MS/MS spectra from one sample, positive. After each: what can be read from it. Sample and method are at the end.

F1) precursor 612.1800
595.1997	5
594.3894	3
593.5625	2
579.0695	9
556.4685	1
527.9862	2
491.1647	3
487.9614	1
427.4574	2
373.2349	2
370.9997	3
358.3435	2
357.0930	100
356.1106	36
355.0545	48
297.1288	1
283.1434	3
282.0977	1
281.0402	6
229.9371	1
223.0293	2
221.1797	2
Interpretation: Candidate ion formulas, none certain: C27H35NO13P+, score 0.17. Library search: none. RT 33 s.

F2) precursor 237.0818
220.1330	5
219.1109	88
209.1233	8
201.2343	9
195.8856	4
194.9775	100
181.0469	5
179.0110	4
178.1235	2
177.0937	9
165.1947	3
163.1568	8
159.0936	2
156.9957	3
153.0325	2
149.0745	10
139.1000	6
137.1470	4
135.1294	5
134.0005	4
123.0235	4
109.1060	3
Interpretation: Probably not a sample metabolite as such: calcium adduct ion, CaC8H21O3S+. This scan alone may not settle the call. Confidence 0.91. RT 65 s.

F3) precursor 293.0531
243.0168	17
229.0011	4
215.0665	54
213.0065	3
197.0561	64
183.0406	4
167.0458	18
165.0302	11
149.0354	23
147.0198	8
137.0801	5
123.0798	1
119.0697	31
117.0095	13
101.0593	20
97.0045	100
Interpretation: By mass alone: 119.0697 C5H11O3+, 101.0593 C5H9O2+. Candidate ion formulas, none certain: C7H19O8P2+, score 0.38; C12H15NaO5P+, score 0.12. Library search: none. RT 191 s.

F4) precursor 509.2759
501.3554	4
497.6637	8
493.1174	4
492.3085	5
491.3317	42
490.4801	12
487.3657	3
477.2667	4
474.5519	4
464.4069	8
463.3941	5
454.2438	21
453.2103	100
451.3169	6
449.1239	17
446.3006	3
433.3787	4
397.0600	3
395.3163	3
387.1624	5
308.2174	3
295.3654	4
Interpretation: Best ion formula, uncertain: C29H43NaO4P+. Another ion of the same compound would help confirm this. RT 196 s.

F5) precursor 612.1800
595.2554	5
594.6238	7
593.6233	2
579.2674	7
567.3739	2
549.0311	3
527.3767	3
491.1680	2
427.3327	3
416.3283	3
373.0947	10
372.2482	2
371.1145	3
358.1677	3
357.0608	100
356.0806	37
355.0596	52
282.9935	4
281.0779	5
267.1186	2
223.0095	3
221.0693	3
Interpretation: Likely siloxane background ion. This scan alone may not settle the call. Confidence 0.93. RT 359 s.

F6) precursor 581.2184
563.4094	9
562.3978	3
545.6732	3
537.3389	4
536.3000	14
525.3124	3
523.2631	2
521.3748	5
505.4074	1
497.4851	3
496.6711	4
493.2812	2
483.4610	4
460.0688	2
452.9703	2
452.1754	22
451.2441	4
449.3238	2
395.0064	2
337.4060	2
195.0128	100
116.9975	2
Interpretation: Candidate ion formulas, none certain: C22H38N4O12P+, score 0.08. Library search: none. RT 491 s.

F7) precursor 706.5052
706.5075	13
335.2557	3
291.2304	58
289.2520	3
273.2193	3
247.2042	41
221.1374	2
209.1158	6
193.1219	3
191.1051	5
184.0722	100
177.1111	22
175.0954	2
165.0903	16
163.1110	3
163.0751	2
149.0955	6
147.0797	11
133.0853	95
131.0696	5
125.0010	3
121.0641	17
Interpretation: By mass alone: 149.0955 C10H13O+, 133.0853 C6H13O3+, 131.0696 C6H11O3+, 121.0641 C8H9O+. Possible markers: 133.0853 (polyethylene glycol unit). Formula: undetermined. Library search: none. RT 786 s.

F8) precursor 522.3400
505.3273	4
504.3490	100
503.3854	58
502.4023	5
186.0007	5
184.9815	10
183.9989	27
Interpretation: Best ion formula, uncertain: C26H51NO7P+. The selected precursor is its M+2 isotope peak. RT 811 s.

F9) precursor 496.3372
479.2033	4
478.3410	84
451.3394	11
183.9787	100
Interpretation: The ion is C24H51NO7P+. RT 877 s.

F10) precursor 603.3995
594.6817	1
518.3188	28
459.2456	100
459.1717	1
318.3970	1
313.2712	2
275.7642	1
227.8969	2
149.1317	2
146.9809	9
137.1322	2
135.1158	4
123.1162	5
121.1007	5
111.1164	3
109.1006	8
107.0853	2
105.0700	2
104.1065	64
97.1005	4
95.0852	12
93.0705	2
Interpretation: By mass alone: 123.1162 C9H15+, 109.1006 C8H13+, 104.1065 C5H14NO+, 95.0852 C7H11+. Possible markers: 104.1065 (choline). Formula: undetermined. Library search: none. RT 949 s.

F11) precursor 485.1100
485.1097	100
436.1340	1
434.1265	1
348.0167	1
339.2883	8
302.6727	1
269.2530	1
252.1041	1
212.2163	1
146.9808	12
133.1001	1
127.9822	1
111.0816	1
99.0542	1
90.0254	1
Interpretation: By mass alone: 133.1001 C10H13+, 99.0542 C4H7N2O+. Formula: undetermined. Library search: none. RT 1064 s.

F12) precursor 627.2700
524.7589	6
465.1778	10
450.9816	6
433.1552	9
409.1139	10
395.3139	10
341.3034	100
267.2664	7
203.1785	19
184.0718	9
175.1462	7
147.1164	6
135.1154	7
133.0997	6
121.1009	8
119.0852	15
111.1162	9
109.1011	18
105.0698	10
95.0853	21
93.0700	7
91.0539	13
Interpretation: By mass alone: 147.1164 C11H15+, 121.1009 C9H13+, 119.0852 C9H11+, 111.1162 C8H15+, 109.1011 C8H13+, 105.0698 C8H9+, 95.0853 C7H11+, 93.0700 C7H9+, 91.0539 C7H7+. Formula: undetermined. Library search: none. RT 1092 s.

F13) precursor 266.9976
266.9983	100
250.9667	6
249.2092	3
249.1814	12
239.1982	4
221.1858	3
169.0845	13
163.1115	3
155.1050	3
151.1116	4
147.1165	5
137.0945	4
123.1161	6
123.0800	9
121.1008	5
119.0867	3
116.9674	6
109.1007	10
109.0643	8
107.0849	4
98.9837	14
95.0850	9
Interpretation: Formula: undetermined. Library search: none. RT 1103 s.

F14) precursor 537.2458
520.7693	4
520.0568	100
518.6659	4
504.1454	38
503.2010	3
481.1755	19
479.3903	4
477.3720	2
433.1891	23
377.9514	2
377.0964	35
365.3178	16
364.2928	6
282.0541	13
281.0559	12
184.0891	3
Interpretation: Likely siloxane background ion. This scan alone may not settle the call. Confidence 0.93. RT 1114 s.

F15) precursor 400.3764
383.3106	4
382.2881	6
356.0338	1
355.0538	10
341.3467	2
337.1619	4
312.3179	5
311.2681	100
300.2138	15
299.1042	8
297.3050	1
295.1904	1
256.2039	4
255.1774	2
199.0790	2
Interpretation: Best ion formula, uncertain: C24H50NO3+. Some main peaks are unassigned, so the spectrum may be mixed. RT 1510 s.

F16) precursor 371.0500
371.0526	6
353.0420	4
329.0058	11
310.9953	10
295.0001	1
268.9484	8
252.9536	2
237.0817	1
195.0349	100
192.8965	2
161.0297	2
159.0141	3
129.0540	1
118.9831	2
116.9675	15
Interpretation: Candidate ion formulas, none certain: C15H16FN2O4S2+, score 0.36. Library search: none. RT 1694 s.

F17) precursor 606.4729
588.4620	12 = C33H66NO5S+ (H2O lost)
570.4518	20 = C33H64NO4S+ (2 H2O lost)
376.2497	2
352.2498	68 = C17H38NO4S+
348.2556	2
338.2342	3
334.2393	100 = C17H36NO3S+
320.2238	5 = C16H34NO3S+
265.2510	2
254.2462	2
252.2668	3
151.1474	1
149.1318	2
137.1320	2
135.1160	3
124.0057	20 = C2H6NO3S+
123.1162	4
121.1007	3
111.1163	2
109.1007	7 = C8H13+
97.1008	4 = C7H13+
95.0852	8 = C7H11+
Interpretation: C33H68NO6S+; most likely C33H67NO6S as [M+H]+. No structure assigned. Confidence 0.85. RT 1715 s.
Candidates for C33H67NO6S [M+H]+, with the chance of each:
- CC(C)CCCCCCCCCCCC(O)C(=O)NC(CS(=O)(=O)O)C(O)CCCCCCCCCCCC(C)C (in silico) (7%)
- CCCCCCCCCCCCCCC(O)C(=O)NC(CS(=O)(=O)O)C(O)CCCCCCCCCCCCCC (4%)
- other (89%)

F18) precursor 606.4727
588.4621	12 = C33H66NO5S+ (H2O lost)
570.4515	18 = C33H64NO4S+ (2 H2O lost)
376.2495	2
352.2498	69 = C17H38NO4S+
348.2557	2
338.2345	3
334.2392	100 = C17H36NO3S+
320.2239	5 = C16H34NO3S+
265.2509	1
254.2465	2
252.2671	2
237.2200	1
151.1472	1
137.1317	2
135.1161	2
124.0057	21 = C2H6NO3S+
123.1162	3
121.1006	2
111.1162	2
109.1007	6 = C8H13+
97.1007	4
95.0852	6 = C7H11+
Interpretation: C33H68NO6S+; most likely C33H67NO6S as [M+H]+. No structure assigned. Confidence 0.85. RT 1798 s.
Candidates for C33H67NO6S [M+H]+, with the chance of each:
- CC(C)CCCCCCCCCCCC(O)C(=O)NC(CS(=O)(=O)O)C(O)CCCCCCCCCCCC(C)C (in silico) (7%)
- CCCCCCCCCCCCCCC(O)C(=O)NC(CS(=O)(=O)O)C(O)CCCCCCCCCCCCCC (4%)
- other (89%)

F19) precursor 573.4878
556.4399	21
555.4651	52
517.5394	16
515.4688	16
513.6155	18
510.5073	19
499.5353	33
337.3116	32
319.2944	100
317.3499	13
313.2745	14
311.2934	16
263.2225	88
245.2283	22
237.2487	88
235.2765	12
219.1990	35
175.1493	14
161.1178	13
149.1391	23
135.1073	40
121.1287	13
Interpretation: By mass alone: 149.1391 C5H17N4O+. Formula: undetermined. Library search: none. RT 2004 s.

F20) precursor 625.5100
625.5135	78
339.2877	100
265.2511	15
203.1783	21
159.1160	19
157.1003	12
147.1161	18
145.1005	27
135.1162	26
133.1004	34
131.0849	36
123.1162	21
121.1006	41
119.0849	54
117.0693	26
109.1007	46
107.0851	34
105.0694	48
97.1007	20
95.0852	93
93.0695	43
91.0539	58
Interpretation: By mass alone: 159.1160 C12H15+, 157.1003 C12H13+, 147.1161 C11H15+, 145.1005 C11H13+, 135.1162 C10H15+, 133.1004 C10H13+, 131.0849 C10H11+, 123.1162 C9H15+, 121.1006 C9H13+, 119.0849 C9H11+, 117.0693 C9H9+, 109.1007 C8H13+, 107.0851 C8H11+, 105.0694 C8H9+, 97.1007 C7H13+, 95.0852 C7H11+, 93.0695 C7H9+, 91.0539 C7H7+. Possible markers: 91.0539 (benzyl or tropylium). Candidate ion formulas, none certain: C36H69N2O6+, score 0.39. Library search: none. RT 2250 s.

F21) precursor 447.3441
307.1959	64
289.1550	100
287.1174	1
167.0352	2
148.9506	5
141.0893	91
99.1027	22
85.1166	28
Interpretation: Best ion formula, uncertain: C28H47O4+. Some main peaks are unassigned, so the spectrum may be mixed. RT 2297 s.

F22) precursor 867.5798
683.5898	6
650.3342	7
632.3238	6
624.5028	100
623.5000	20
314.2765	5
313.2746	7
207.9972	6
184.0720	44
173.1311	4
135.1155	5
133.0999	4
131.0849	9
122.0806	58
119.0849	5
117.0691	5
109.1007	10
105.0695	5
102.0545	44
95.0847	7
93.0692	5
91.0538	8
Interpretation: By mass alone: 135.1155 C10H15+, 131.0849 C10H11+, 122.0806 C4H12NO3+, 119.0849 C9H11+, 109.1007 C8H13+, 102.0545 C4H8NO2+, 95.0847 C7H11+, 93.0692 C7H9+, 91.0538 C7H7+. Formula: undetermined. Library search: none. RT 2305 s.

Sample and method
Sample origin: Mus musculus
Instrument: LTQ Orbitrap Velos
Preparation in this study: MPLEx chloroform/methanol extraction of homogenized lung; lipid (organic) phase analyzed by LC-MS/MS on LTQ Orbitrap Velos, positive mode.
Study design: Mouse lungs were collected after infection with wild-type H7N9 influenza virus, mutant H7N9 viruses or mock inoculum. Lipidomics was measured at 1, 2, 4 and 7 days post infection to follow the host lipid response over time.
Sample metadata: method: lipidomics LC-MS/MS positive mode, LTQ Orbitrap Velos; material: lung; time: 2 days
Study: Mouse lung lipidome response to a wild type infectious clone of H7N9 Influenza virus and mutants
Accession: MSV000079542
